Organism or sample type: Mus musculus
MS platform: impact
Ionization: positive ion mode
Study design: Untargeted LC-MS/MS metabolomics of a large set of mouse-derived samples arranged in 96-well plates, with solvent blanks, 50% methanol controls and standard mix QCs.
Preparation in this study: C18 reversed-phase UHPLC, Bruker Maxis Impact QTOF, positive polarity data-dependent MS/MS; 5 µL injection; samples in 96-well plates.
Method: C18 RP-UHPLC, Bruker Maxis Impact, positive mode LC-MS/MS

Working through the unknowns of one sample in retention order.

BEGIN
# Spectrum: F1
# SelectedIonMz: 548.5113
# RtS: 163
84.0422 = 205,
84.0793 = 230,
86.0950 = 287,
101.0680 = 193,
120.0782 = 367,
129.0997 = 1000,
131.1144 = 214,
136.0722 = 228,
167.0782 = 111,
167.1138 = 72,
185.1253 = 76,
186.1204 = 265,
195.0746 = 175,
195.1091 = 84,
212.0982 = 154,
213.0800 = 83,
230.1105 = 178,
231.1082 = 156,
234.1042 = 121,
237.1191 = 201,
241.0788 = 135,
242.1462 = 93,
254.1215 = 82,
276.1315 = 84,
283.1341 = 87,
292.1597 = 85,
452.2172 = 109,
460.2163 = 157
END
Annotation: Small ions: 86.0950 C5H12N+, 84.0793 C5H10N+.

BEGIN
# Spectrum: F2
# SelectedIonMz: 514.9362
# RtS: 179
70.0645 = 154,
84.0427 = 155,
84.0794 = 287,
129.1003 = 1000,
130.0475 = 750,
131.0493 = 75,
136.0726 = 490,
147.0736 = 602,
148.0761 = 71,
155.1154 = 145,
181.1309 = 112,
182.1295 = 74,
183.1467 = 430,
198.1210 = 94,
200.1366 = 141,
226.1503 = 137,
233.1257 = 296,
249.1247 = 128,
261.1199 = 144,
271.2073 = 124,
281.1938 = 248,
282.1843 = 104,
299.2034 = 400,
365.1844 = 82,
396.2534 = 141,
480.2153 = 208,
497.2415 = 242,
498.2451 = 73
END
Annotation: Small ions: 84.0794 C5H10N+, 70.0645 C4H8N+.

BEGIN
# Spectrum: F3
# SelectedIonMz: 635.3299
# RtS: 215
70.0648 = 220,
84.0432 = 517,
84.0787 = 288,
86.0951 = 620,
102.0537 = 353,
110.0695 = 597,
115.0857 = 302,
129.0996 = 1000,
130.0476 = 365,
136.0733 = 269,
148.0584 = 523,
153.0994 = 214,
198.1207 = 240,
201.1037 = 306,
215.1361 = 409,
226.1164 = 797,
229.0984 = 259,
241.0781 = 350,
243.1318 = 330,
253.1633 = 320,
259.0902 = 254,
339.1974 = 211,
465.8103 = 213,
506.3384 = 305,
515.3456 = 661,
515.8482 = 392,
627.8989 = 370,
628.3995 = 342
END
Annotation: Small ions: 115.0857 C5H11N2O+, 102.0537 C4H8NO2+, 86.0951 C5H12N+, 70.0648 C4H8N+.

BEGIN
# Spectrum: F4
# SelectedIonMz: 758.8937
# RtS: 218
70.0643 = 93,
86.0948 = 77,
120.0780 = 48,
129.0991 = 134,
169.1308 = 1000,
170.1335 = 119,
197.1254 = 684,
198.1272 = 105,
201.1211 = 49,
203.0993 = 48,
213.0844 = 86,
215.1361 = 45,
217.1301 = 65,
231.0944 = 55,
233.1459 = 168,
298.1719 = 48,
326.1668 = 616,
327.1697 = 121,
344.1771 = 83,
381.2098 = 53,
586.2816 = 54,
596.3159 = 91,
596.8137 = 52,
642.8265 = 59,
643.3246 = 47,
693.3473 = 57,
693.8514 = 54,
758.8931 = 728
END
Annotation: Small ions: 86.0948 C5H12N+, 70.0643 C4H8N+.

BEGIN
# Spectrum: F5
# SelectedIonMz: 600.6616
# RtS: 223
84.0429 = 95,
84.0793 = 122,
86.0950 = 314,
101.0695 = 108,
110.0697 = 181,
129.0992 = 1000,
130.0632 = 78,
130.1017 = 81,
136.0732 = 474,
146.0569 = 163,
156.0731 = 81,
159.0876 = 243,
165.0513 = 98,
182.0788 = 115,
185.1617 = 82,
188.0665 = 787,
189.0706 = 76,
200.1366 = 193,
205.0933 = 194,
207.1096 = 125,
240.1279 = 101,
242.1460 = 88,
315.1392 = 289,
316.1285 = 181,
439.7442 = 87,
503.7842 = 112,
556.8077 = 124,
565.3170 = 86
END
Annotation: Small ions: 101.0695 C4H9N2O+, 86.0950 C5H12N+, 84.0793 C5H10N+.

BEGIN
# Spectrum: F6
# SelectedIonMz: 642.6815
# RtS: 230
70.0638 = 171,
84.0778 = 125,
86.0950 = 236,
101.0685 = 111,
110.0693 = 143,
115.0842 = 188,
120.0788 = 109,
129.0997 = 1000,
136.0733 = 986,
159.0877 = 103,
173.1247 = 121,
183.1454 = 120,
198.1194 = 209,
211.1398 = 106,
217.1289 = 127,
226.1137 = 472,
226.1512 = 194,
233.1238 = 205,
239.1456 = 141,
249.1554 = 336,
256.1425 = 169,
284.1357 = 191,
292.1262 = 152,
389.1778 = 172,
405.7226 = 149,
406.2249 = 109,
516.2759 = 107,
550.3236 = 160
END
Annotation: Small ions: 86.0950 C5H12N+, 70.0638 C4H8N+.

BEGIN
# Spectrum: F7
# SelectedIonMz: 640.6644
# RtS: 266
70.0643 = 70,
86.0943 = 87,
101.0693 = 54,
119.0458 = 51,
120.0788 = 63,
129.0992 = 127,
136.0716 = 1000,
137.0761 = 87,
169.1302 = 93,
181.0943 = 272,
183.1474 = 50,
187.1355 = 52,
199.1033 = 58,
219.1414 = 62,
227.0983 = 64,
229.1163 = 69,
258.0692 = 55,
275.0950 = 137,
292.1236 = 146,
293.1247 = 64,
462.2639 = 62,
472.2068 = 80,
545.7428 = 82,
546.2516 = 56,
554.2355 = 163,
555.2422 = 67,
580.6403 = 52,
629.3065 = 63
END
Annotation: Small ions: 101.0693 C4H9N2O+, 70.0643 C4H8N+.

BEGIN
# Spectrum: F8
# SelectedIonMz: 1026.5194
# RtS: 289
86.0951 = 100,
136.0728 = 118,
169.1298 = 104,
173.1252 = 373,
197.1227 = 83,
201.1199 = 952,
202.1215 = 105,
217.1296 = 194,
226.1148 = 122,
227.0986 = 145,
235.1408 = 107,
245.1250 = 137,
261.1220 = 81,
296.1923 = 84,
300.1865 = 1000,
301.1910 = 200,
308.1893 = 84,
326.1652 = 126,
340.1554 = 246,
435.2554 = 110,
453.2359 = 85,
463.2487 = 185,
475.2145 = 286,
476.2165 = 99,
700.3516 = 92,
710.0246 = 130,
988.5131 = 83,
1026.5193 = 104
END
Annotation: Small ions: 86.0951 C5H12N+.

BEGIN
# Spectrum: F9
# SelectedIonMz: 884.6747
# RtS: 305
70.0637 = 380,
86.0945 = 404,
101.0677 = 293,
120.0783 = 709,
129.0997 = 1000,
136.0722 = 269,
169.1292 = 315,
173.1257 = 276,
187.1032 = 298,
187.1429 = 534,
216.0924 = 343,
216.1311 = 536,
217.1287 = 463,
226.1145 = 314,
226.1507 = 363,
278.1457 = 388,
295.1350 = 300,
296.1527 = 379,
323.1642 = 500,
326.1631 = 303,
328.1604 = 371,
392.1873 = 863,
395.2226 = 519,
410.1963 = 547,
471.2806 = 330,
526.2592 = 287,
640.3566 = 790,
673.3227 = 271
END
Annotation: Small ions: 70.0637 C4H8N+.

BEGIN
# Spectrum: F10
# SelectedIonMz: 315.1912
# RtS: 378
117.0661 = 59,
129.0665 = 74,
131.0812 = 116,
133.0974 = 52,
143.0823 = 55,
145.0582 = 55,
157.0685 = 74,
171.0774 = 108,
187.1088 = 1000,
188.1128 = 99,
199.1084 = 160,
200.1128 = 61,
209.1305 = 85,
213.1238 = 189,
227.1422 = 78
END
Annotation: Best ion formula, uncertain: C18H28NaO3+. This ion alone may not settle the call. Confidence 0.65.
Peaks:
171.0774 C10H12NaO+
187.1088 C11H16NaO+
199.1084 C12H16NaO+
213.1238 C13H18NaO+
227.1422 C16H19O+
